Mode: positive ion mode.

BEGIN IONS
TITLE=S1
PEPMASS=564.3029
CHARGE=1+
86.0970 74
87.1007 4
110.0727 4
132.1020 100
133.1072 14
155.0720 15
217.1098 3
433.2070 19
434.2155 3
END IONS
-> By mass alone: 132.1020 C6H14NO2+, 86.0970 C5H12N+. Formula: undetermined. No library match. Elutes at 28 s.

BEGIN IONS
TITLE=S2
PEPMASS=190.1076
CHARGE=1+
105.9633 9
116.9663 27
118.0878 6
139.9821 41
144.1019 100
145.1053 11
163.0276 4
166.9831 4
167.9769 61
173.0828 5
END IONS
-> Precursor loses CH2O2 to 144.1019. Composition C8H16NO4+; not identified further. Much of the strong signal is not assigned to this ion. Elutes at 94 s.

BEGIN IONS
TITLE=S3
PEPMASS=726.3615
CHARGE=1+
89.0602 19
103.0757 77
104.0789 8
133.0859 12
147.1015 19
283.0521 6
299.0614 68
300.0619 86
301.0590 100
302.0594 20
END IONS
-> By mass alone: 103.0757 C5H11O2+, 89.0602 C4H9O2+. Formula: undetermined. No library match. Elutes at 459 s.

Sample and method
Organism or sample type: Homo sapiens
MS platform: Q Exactive
Study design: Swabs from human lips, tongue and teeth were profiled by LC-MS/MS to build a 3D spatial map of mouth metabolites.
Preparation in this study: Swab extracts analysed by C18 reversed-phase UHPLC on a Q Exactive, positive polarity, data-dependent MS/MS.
Method: C18 RP-UHPLC, Q Exactive, positive mode
Material: mouth swab
Data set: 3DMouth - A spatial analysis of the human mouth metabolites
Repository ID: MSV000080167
